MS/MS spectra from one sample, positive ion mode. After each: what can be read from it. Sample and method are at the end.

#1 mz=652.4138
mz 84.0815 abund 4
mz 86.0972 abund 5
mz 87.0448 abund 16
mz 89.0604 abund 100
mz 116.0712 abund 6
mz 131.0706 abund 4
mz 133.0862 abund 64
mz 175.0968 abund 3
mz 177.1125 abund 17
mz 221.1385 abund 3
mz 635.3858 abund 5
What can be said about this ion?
Tentative composition C28H62NO15+. Likely class: Organooxygen compounds. Confidence 0.90. RT = 4.3 min.
Assigned peaks: m/z 635.3858 C28H59O15+ (loss of NH3); m/z 177.1125 C8H17O4+; m/z 133.0862 C6H13O3+; m/z 131.0706 C6H11O3+; m/z 89.0604 C4H9O2+; m/z 87.0448 C4H7O2+

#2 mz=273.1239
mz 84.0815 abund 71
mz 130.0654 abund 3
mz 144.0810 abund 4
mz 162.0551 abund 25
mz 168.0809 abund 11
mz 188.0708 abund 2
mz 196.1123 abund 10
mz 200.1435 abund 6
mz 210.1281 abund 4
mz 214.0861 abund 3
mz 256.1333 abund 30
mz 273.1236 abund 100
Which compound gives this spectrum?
Likely formula C15H16N2O3 ([M+H]+, ion C15H17N2O3+). A better scan would help confirm this. Confidence 0.82. RT = 4.3 min.
Assigned peaks: m/z 273.1236 C15H17N2O3+ precursor; m/z 214.0861 C13H12NO2+ (loss of C2H5NO); m/z 196.1123 C14H14N+ (loss of CH3NO3); m/z 168.0809 C12H10N+ (loss of C3H7NO3); m/z 162.0551 C9H8NO2+ (loss of C6H9NO); m/z 144.0810 C10H10N+ (loss of C5H7NO3); m/z 84.0815 C5H10N+ (loss of C10H7NO3)
Structure candidates for C15H16N2O3 [M+H]+, most likely first: 12% N-(2-oxochromen-6-yl)piperidine-2-carboxamide, O=C(Nc1ccc2oc(=O)ccc2c1)C1CCCCN1; 3% 1-amino-N-(2-oxochromen-6-yl)cyclopentane-1-carboxamide, NC1(C(=O)Nc2ccc3oc(=O)ccc3c2)CCCC1; 85% something else

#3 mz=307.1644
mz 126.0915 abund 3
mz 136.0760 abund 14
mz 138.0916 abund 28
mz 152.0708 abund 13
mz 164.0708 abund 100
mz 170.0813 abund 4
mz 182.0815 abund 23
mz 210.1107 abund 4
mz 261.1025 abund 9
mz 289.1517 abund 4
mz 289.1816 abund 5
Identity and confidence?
Tentative composition C16H23N2O4+. Confidence 0.72. RT = 4.3 min.
Assigned peaks: m/z 182.0815 C9H12NO3+ (loss of C7H11NO); m/z 164.0708 C9H10NO2+ (loss of C7H13NO2); m/z 152.0708 C8H10NO2+ (loss of C8H13NO2); m/z 138.0916 C8H12NO+ (loss of C8H11NO3); m/z 136.0760 C8H10NO+ (loss of C8H13NO3)

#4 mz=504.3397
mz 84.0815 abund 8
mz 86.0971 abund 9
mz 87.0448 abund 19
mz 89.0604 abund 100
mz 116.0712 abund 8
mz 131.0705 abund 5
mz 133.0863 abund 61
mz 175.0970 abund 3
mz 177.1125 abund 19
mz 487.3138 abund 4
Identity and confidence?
Tentatively OCCOCCOCCOCCOCCCCOCCOCCOCCOCCOCCO or a related isomer (C22H46O11, [M+NH4]+). Likely class: Organooxygen compounds. Confidence 0.51. RT = 4.3 min.
Assigned peaks: m/z 177.1125 C8H17O4+; m/z 133.0863 C6H13O3+; m/z 131.0705 C6H11O3+; m/z 89.0604 C4H9O2+; m/z 87.0448 C4H7O2+
Structure candidates for C22H46O11 [M+NH4]+, most likely first: 12% CC(O)COC(C)COCCOCCOCCOCCOCCOCCOCCOCCO (in silico); 4% OCCOCCOCCOCCOCCCCOCCOCCOCCOCCOCCO; 3% CC(CO)OCC(C)OCCOCCOCCOCCOCCOCCOCCOCCO (in silico); 81% something else

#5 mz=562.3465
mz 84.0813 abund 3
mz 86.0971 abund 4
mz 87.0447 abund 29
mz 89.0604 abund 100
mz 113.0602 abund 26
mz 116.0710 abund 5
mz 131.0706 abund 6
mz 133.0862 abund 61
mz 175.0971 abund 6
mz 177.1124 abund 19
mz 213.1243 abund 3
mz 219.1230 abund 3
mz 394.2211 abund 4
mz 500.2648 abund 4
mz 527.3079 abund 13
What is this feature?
Tentative composition C24H52NO13+. Confidence 0.66. RT = 4.4 min.
Assigned peaks: m/z 527.3079 C24H47O12+ (loss of H2O + NH3); m/z 177.1124 C8H17O4+; m/z 175.0971 C8H15O4+; m/z 133.0862 C6H13O3+; m/z 131.0706 C6H11O3+; m/z 113.0602 C6H9O2+; m/z 89.0604 C4H9O2+; m/z 87.0447 C4H7O2+
Structure candidates for C24H48O13 [M+NH4]+, most likely first: 26% O=CCOCCOCCOCCOCCOCCOCCOCCOCCOCCOCCOCCO; 4% COC(=O)CCOCCOCCOCCOCCOCCOCCOCCOCCOCCOCCO; 70% something else

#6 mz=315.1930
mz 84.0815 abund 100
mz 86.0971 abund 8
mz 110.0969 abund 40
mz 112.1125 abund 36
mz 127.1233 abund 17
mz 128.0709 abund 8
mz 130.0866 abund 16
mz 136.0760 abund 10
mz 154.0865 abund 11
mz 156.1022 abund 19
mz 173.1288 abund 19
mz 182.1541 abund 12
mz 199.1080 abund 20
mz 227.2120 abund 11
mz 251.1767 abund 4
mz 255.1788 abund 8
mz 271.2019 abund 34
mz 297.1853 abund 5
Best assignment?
Tentative composition C15H27N2O5+. A better scan would help confirm this. Confidence 0.73. RT = 4.4 min.
Assigned peaks: m/z 271.2019 C14H27N2O3+ (loss of CO2); m/z 227.2120 C13H27N2O+ (loss of C2O4); m/z 199.1080 C9H15N2O3+ (loss of C6H12O2); m/z 182.1541 C11H20NO+ (loss of C4H7NO4); m/z 173.1288 C8H17N2O2+ (loss of C7H10O3); m/z 156.1022 C8H14NO2+ (loss of C7H13NO3); m/z 154.0865 C8H12NO2+ (loss of C7H15NO3); m/z 136.0760 C8H10NO+ (loss of C7H17NO4); m/z 130.0866 C6H12NO2+ (loss of C9H15NO3); m/z 128.0709 C6H10NO2+ (loss of C9H17NO3); m/z 127.1233 C7H15N2+ (loss of C8H12O5); m/z 112.1125 C7H14N+; m/z 110.0969 C7H12N+; m/z 86.0971 C5H12N+; m/z 84.0815 C5H10N+

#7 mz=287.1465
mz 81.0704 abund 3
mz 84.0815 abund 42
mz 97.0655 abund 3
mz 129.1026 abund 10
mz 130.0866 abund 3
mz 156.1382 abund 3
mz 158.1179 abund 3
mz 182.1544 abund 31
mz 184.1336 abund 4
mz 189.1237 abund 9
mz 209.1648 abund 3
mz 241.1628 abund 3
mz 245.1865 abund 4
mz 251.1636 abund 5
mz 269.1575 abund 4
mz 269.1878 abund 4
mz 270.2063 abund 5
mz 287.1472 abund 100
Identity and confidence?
Small ions: 158.1179 C8H16NO2+, 130.0866 C6H12NO2+, 129.1026 C6H13N2O+, 97.0655 C6H9O+, 84.0815 C5H10N+, 81.0704 C6H9+. Possible markers: 84.0815 (lysine or pipecolate immonium). RT = 4.4 min

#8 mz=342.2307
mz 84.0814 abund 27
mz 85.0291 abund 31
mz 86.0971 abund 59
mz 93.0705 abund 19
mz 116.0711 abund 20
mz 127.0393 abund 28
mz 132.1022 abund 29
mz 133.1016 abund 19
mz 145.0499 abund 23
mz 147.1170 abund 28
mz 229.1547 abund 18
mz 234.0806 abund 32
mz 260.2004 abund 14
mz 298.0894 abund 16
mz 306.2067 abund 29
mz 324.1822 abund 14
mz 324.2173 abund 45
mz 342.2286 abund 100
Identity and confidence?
Tentative composition C18H32NO5+. Confidence 0.69. RT = 4.4 min.
Assigned peaks: m/z 342.2286 C18H32NO5+ precursor; m/z 324.2173 C18H30NO4+ (loss of H2O); m/z 306.2067 C18H28NO3+ (loss of 2 H2O); m/z 260.2004 C17H26NO+ (loss of CH6O4); m/z 147.1170 C11H15+ (loss of C7H17NO5); m/z 145.0499 C6H9O4+ (loss of C12H23NO); m/z 133.1016 C10H13+; m/z 132.1022 C6H14NO2+; m/z 127.0393 C6H7O3+; m/z 116.0711 C5H10NO2+; m/z 93.0705 C7H9+; m/z 86.0971 C5H12N+; m/z 85.0291 C4H5O2+; m/z 84.0814 C5H10N+

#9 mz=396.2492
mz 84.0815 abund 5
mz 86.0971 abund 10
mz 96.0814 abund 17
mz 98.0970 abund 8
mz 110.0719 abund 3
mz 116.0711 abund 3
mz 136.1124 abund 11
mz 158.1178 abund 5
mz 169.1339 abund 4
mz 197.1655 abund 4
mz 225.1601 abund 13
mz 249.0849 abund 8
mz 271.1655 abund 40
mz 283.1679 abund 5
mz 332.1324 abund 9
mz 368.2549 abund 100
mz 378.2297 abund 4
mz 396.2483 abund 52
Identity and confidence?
Losses from the precursor: CO to 368.2549. Small ions: 136.1124 C9H14N+, 98.0970 C6H12N+, 96.0814 C6H10N+, 86.0971 C5H12N+, 84.0815 C5H10N+. Tentative formulas, best first: C20H34N3O5+, score 0.30. RT = 4.4 min

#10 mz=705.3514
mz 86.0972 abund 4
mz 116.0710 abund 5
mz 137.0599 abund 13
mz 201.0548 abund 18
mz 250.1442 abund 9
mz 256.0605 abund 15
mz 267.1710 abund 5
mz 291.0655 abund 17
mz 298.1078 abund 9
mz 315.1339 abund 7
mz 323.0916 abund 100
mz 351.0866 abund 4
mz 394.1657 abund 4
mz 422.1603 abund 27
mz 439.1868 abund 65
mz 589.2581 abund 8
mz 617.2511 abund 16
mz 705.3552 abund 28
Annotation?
Likely formula C38H48N4O9 ([M+H]+, ion C38H49N4O9+). Confidence 0.78. RT = 4.4 min.
Assigned peaks: m/z 705.3552 C38H49N4O9+ precursor; m/z 617.2511 C34H37N2O9+ (loss of C4H12N2); m/z 439.1868 C24H27N2O6+; m/z 422.1603 C24H24NO6+; m/z 323.0916 C19H15O5+; m/z 315.1339 C17H19N2O4+; m/z 298.1078 C17H16NO4+; m/z 291.0655 C18H11O4+; m/z 267.1710 C14H23N2O3+; m/z 256.0605 C14H10NO4+; m/z 250.1442 C14H20NO3+; m/z 201.0548 C12H9O3+; m/z 137.0599 C8H9O2+; m/z 116.0710 C5H10NO2+; m/z 86.0972 C5H12N+

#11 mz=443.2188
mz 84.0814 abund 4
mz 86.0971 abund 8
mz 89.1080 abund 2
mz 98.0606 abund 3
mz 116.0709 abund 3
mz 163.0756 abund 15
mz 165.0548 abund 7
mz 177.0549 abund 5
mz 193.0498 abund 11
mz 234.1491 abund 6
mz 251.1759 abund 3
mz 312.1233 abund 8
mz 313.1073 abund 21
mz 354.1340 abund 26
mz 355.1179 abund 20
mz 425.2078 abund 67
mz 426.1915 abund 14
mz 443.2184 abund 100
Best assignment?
Losses from the precursor: NH3 to 426.1915, H2O to 425.2078. Tentative formulas, best first: C24H31N2O6+, score 0.83. Under C24H31N2O6+: fragments: 426.1915 C24H28NO6+, 425.2078 C24H29N2O5+, 355.1179 C20H19O6+, 354.1340 C20H20NO5+, 313.1073 C18H17O5+, 312.1233 C18H18NO4+, 251.1759 C14H23N2O2+, 234.1491 C14H20NO2+, 193.0498 C10H9O4+, 177.0549 C10H9O3+, 165.0548 C9H9O3+, 163.0756 C10H11O2+, 116.0709 C5H10NO2+, 98.0606 C5H8NO+, 86.0971 C5H12N+, 84.0814 C5H10N+. RT = 4.4 min

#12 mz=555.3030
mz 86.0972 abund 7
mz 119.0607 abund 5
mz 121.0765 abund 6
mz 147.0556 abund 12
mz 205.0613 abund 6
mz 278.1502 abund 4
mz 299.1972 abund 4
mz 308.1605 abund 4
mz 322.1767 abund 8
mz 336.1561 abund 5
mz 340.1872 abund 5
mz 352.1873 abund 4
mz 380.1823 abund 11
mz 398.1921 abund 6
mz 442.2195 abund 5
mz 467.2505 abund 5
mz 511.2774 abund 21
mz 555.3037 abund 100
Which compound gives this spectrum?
Small ions: 121.0765 C7H9N2+, 119.0607 C7H7N2+, 86.0972 C5H12N+. Possible markers: 86.0972 (leucine or isoleucine immonium). Tentative formulas, best first: C26H43N4O9+, score 0.41. RT = 4.4 min

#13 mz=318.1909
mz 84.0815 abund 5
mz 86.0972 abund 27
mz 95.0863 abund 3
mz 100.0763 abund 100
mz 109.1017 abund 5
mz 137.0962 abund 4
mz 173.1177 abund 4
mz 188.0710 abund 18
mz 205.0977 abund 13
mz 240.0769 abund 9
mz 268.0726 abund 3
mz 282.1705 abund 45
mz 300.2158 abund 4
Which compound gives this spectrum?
Losses from the precursor: 2 H2O to 282.1705. Tentative formulas, best first: C15H28NO6+, score 0.83. If right, neutral C15H27NO6, [M+H]+. Under C15H28NO6+: assigned ions: 282.1705 C15H24NO4+, 173.1177 C9H17O3+, 137.0962 C9H13O+, 109.1017 C8H13+, 100.0763 C5H10NO+, 86.0972 C5H12N+, 84.0815 C5H10N+. RT = 4.5 min

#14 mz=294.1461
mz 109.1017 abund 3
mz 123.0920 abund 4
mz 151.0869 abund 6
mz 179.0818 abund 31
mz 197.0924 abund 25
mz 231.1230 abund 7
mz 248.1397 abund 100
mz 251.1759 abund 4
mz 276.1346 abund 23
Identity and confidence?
Losses from the precursor: CH2O2 to 248.1397. Tentative formulas, best first: C14H20N3O4+, score 0.73. If right, neutral C14H19N3O4, [M+H]+. Under C14H20N3O4+: assigned ions: 276.1346 C14H18N3O3+, 248.1397 C13H18N3O2+, 197.0924 C9H13N2O3+, 179.0818 C9H11N2O2+, 151.0869 C8H11N2O+, 123.0920 C7H11N2+. RT = 4.5 min

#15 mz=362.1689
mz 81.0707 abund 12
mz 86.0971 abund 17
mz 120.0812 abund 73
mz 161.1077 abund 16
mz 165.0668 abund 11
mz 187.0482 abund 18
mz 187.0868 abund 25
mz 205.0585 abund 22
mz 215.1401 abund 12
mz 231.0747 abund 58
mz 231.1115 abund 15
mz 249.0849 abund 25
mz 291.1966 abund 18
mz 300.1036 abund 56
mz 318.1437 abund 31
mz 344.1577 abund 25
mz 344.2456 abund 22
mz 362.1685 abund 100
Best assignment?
Likely formula C16H25N3O5 ([M+Na]+, ion C16H25N3NaO5+). Likely class: Carboxylic acids and derivatives. Confidence 0.88. RT = 4.5 min.
Assigned peaks: m/z 362.1685 C16H25N3NaO5+ precursor; m/z 344.1577 C16H23N3NaO4+ (loss of H2O); m/z 318.1437 C14H21N3NaO4+ (loss of C2H4O); m/z 249.0849 C10H14N2NaO4+ (loss of C6H11NO); m/z 231.1115 C11H16N2NaO2+ (loss of C5H9NO3); m/z 231.0747 C10H12N2NaO3+ (loss of C6H13NO2); m/z 205.0585 C8H10N2NaO3+ (loss of C8H15NO2); m/z 187.0868 C11H11N2O+ (loss of C5H14NNaO4); m/z 187.0482 C8H8N2NaO2+ (loss of C8H17NO3); m/z 165.0668 C8H9N2O2+ (loss of C8H16NNaO3); m/z 161.1077 C10H13N2+; m/z 120.0812 C8H10N+; m/z 86.0971 C5H12N+; m/z 81.0707 C6H9+

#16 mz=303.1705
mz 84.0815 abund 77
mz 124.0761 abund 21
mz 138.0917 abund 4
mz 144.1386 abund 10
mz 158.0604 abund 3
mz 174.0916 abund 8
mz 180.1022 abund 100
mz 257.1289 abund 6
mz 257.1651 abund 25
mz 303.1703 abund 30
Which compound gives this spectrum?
Likely formula C17H22N2O3 ([M+H]+, ion C17H23N2O3+). A better scan would help confirm this. Confidence 0.90. RT = 4.5 min.
Assigned peaks: m/z 303.1703 C17H23N2O3+ precursor; m/z 257.1651 C16H21N2O+ (loss of CH2O2); m/z 257.1289 C15H17N2O2+ (loss of C2H6O); m/z 180.1022 C10H14NO2+ (loss of C7H9NO); m/z 174.0916 C11H12NO+ (loss of C6H11NO2); m/z 144.1386 C8H18NO+ (loss of C9H5NO2); m/z 138.0917 C8H12NO+ (loss of C9H11NO2); m/z 124.0761 C7H10NO+ (loss of C10H13NO2); m/z 84.0815 C5H10N+

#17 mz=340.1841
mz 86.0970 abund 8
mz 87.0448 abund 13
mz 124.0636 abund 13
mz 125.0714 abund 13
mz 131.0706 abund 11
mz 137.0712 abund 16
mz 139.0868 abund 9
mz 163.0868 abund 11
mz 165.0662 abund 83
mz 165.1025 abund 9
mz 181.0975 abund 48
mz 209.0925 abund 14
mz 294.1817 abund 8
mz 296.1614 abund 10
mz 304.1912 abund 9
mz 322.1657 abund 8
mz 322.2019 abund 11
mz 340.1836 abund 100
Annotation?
Small ions: 131.0706 C6H11O3+, 125.0714 C6H9N2O+, 87.0448 C4H7O2+, 86.0970 C5H12N+. RT = 4.5 min

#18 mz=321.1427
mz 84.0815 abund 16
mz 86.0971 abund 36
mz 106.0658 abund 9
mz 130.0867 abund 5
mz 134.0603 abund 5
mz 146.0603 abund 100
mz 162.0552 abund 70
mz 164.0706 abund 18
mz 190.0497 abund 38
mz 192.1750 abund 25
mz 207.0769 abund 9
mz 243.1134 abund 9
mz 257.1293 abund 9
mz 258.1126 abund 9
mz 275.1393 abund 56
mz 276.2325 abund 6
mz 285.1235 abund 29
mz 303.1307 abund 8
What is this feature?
Small ions: 130.0867 C6H12NO2+, 106.0658 C7H8N+, 86.0971 C5H12N+, 84.0815 C5H10N+. Possible markers: 86.0971 (leucine or isoleucine immonium), 84.0815 (lysine or pipecolate immonium). RT = 4.5 min

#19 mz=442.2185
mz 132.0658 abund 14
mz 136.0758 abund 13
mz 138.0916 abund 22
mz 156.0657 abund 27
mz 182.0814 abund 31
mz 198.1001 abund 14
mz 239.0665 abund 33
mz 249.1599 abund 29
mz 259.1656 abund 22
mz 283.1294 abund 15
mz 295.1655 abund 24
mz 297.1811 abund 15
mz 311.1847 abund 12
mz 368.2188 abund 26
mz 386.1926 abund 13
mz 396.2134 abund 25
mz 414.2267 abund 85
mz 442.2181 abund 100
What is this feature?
Losses from the precursor: CH2O2 to 396.2134, C2H2O3 to 368.2188. Tentative formulas, best first: C20H32N3O8+, score 0.82. If right, neutral C20H31N3O8, [M+H]+. Under C20H32N3O8+: fragment formulas: 414.2267 C19H32N3O7+, 396.2134 C19H30N3O6+, 386.1926 C17H28N3O7+, 368.2188 C18H30N3O5+, 297.1811 C15H25N2O4+, 295.1655 C15H23N2O4+, 283.1294 C13H19N2O5+, 259.1656 C12H23N2O4+, 249.1599 C14H21N2O2+, 239.0665 C10H11N2O5+, 182.0814 C9H12NO3+, 156.0657 C7H10NO3+, 138.0916 C8H12NO+, 136.0758 C8H10NO+, 132.0658 C5H10NO3+. RT = 4.5 min

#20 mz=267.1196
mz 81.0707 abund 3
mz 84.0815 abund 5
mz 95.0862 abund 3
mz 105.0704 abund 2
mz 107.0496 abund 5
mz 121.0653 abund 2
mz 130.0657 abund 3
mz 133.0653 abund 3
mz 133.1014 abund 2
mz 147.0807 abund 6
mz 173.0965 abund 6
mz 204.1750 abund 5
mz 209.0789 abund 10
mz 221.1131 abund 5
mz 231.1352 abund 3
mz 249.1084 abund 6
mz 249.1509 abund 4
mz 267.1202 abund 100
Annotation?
Losses from the precursor: H2O to 249.1084. Small ions: 105.0704 C8H9+, 95.0862 C7H11+, 81.0707 C6H9+. RT = 4.5 min

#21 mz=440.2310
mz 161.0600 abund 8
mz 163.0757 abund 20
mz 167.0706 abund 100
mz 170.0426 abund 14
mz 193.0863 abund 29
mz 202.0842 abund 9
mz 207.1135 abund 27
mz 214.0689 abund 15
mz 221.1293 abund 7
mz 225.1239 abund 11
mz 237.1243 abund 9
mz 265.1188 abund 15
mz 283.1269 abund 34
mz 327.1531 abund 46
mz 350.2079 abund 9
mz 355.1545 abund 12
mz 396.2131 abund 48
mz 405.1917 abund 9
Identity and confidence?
No confident match or formula. RT = 4.6 min

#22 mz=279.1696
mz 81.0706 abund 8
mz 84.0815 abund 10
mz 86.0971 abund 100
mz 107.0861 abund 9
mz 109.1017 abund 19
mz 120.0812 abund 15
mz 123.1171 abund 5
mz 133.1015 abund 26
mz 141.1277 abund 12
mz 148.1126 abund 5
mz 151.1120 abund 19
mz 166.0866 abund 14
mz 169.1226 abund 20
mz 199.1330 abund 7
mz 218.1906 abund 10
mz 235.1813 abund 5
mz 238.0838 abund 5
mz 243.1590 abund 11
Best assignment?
Likely formula C15H22N2O3 ([M+H]+, ion C15H23N2O3+). Likely class: Carboxylic acids and derivatives. Confidence 0.74. RT = 4.6 min.
Assigned peaks: m/z 235.1813 C14H23N2O+ (loss of CO2); m/z 199.1330 C11H19O3+ (loss of C4H4N2); m/z 169.1226 C10H17O2+ (loss of C5H6N2O); m/z 166.0866 C9H12NO2+ (loss of C6H11NO); m/z 151.1120 C10H15O+ (loss of C5H8N2O2); m/z 148.1126 C10H14N+ (loss of C5H9NO3); m/z 141.1277 C9H17O+ (loss of C6H6N2O2); m/z 133.1015 C10H13+ (loss of C5H10N2O3); m/z 123.1171 C9H15+ (loss of C6H8N2O3); m/z 120.0812 C8H10N+ (loss of C7H13NO3); m/z 109.1017 C8H13+ (loss of C7H10N2O3); m/z 107.0861 C8H11+ (loss of C7H12N2O3); m/z 86.0971 C5H12N+ (loss of C10H11NO3); m/z 84.0815 C5H10N+ (loss of C10H13NO3); m/z 81.0706 C6H9+ (loss of C9H14N2O3)
Structure candidates for C15H22N2O3 [M+H]+, most likely first: 34% H-Ile-Phe, CCC(C)C(N)C(=O)NC(Cc1ccccc1)C(=O)O; 7% H-Leu-Phe-OH, CC(C)CC(N)C(=O)NC(Cc1ccccc1)C(=O)O; 59% something else

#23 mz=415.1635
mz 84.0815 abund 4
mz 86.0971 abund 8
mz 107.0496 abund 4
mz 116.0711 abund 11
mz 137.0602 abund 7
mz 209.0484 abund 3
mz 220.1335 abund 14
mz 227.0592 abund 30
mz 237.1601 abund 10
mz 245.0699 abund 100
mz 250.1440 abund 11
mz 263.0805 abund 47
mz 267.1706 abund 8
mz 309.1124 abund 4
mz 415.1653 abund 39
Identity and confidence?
Small ions: 116.0711 C5H10NO2+, 86.0971 C5H12N+. RT = 4.6 min

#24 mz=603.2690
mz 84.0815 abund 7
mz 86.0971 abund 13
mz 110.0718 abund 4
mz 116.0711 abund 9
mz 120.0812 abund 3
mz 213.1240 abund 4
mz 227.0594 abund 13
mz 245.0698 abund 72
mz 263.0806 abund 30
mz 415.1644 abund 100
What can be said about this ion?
Small ions: 116.0711 C5H10NO2+, 86.0971 C5H12N+, 84.0815 C5H10N+. RT = 4.6 min

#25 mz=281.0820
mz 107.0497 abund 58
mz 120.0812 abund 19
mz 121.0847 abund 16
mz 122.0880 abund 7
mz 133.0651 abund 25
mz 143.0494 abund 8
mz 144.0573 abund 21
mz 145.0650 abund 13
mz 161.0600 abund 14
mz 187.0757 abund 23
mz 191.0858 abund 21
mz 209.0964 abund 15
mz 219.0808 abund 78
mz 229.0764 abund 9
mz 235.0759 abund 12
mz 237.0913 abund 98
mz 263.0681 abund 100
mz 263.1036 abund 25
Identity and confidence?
Losses from the precursor: CO2 to 237.0913, CH2O2 to 235.0759. Small ions: 120.0812 C8H10N+, 107.0497 C7H7O+. Possible markers: 120.0812 (phenylalanine immonium). RT = 4.6 min

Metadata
Organism or sample type: Mus musculus
Mass spectrometer: Q Exactive
Preparation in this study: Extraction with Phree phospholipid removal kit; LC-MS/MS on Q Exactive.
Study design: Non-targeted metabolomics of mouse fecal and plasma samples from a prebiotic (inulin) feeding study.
Material: feces
Treatment: inulin prebiotic
Extract: Phree phospholipid removal kit
Dataset: Plasma and Fecal Samples
Tags: metabolomics, plasma
